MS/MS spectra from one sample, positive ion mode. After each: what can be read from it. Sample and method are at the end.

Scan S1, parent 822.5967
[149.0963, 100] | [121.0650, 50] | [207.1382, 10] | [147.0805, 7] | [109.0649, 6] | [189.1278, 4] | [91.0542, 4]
By mass alone: 149.0963 C10H13O+, 121.0650 C8H9O+, 109.0649 C7H9O+. No formula scored well. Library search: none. Elutes at 7.4 min.

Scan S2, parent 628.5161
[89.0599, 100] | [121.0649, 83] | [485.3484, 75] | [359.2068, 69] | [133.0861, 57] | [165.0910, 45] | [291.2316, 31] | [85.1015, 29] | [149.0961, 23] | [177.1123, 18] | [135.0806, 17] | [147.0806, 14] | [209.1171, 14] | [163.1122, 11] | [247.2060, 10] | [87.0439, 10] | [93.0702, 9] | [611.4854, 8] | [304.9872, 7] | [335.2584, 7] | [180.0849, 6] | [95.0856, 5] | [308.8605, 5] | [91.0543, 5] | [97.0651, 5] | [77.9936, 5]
Tentatively CCCCCCCCCCCCCCCCCCc1ccc(OCCOCCOCCOCCOCCOCCO)cc1 or a related isomer (C36H66O7, [M+NH4]+). Estimated probability 0.51. Elutes at 8.5 min.
Candidates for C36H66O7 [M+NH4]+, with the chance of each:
32% CCCCCCCCCCCCCCCCCCc1ccc(OCCOCCOCCOCCOCCOCCO)cc1
68% none of these
Assigned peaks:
85.1015 = C6H13+
87.0439 = C4H7O2+
91.0543 = C7H7+
93.0702 = C7H9+
95.0856 = C7H11+
97.0651 = C6H9O+
121.0649 = C8H9O+
147.0806 = C10H11O+
149.0961 = C10H13O+
163.1122 = C11H15O+
165.0910 = C10H13O2+
209.1171 = C12H17O3+
247.2060 = C17H27O+
291.2316 = C19H31O2+
335.2584 = C21H35O3+
359.2068 = C18H31O7+
485.3484 = C27H49O7+ (loss of C9H21N)

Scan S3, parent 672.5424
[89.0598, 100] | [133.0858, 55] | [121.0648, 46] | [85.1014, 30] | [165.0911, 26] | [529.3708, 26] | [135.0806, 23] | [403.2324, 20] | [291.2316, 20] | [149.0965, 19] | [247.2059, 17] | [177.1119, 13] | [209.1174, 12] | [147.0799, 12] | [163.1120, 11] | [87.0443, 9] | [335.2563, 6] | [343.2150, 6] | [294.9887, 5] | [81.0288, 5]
Tentatively CCCCCCCCCCCCCCCCCCc1ccc(OCCOCCOCCOCCOCCOCCOCCO)cc1 or a related isomer (C38H70O8, [M+NH4]+). Estimated probability 0.52. Elutes at 8.5 min.
Candidates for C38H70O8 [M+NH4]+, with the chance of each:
23% CCCCCCCCCCCCCCCCCCc1ccc(OCCOCCOCCOCCOCCOCCOCCO)cc1
3% CCCCCCCCCOCCOCCOCCOCCOCCOCCOCCOc1ccc(CCCCCCCCC)cc1 (in silico)
74% none of these
Assigned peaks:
85.1014 = C6H13+
87.0443 = C4H7O2+
121.0648 = C8H9O+
147.0799 = C10H11O+
149.0965 = C10H13O+
163.1120 = C11H15O+
165.0911 = C10H13O2+
209.1174 = C12H17O3+
247.2059 = C17H27O+
291.2316 = C19H31O2+
403.2324 = C20H35O8+

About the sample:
Study organism: Homo sapiens
Mass spectrometer: Q Exactive
Sample: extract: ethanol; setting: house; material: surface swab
Project: Homechem LCMS data
